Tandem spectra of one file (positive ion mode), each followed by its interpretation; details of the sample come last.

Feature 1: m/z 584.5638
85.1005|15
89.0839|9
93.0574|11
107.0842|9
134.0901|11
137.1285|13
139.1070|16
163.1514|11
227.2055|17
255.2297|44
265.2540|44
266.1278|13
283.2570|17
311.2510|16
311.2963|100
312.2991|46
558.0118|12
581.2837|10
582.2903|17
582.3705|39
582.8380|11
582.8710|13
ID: Best ion formula, uncertain: C36H74NO4+. A better scan would help confirm this. Retention time: 581 s.

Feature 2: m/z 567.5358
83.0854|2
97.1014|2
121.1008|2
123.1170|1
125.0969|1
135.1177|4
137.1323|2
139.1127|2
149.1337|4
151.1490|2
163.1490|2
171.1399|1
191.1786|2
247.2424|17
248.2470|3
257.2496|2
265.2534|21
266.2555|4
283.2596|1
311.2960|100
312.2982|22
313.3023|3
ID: The ion is C36H71O4+. A better scan would help confirm this. Retention time: 582 s.

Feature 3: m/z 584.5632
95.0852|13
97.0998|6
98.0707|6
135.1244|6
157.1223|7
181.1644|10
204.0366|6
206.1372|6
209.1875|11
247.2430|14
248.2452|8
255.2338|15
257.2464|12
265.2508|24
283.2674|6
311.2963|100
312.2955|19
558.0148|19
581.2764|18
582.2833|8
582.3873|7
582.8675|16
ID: Main product ions: 265.2508 C18H33O+, 257.2464 C16H33O2+, 247.2430 C18H31+, 95.0852 C7H11+. Best ion formula, uncertain: C36H74NO4+. Retention time: 582 s.

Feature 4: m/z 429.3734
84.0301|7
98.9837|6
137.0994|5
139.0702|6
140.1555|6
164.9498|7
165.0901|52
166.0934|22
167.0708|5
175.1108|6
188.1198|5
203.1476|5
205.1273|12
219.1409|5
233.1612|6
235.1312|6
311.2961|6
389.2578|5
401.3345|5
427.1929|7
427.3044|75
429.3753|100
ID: Low-mass fragments fit 167.0708 C9H11O3+. No confident formula. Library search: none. Retention time: 583 s.

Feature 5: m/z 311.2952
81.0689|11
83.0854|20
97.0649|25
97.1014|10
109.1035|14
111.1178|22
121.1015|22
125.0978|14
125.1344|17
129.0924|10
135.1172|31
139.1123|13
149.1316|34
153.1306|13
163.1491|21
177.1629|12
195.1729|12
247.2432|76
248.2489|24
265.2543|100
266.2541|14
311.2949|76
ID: Fragments: 149.1316 C11H17+, 139.1123 C9H15O+, 135.1172 C10H15+, 121.1015 C9H13+, 97.0649 C6H9O+, 83.0854 C6H11+. The ion is C20H39O2+. May be an in-source fragment. Retention time: 584 s.

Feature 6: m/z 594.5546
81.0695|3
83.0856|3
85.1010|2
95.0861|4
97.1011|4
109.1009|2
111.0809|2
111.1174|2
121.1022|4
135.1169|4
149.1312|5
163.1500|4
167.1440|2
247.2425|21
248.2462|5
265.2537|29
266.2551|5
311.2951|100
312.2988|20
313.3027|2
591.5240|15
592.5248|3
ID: The ion is C38H73O4+. Likely class: Fatty Acyls. The selected precursor is its M+1 isotope peak. (p = 0.95). Retention time: 585 s.

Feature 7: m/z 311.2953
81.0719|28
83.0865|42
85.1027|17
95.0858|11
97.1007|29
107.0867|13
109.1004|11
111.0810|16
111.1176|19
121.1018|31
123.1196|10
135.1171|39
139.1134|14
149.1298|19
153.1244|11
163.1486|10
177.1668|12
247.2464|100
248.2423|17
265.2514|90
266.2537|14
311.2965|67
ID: Low-mass fragments fit 111.1176 C8H15+, 111.0810 C7H11O+, 109.1004 C8H13+, 97.1007 C7H13+, 95.0858 C7H11+. No confident formula. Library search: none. Retention time: 585 s.

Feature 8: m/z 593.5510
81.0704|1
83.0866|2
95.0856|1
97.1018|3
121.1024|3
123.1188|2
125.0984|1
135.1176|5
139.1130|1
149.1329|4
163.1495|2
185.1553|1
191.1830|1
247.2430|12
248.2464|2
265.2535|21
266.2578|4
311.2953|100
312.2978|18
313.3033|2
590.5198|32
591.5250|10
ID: The ion is C38H73O4+. A better scan would help confirm this. (p = 0.94). Retention time: 586 s.

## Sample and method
Species: Homo sapiens
Instrument: maXis impact HD
Study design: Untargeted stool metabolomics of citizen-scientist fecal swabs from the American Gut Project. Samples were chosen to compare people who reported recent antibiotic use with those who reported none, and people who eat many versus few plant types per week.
Material: stool (fecal swab)
Method: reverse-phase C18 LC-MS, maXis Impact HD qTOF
Extract: 90% ethanol-water
Project: American Gut Phase 1 - Metabolomics
Accession: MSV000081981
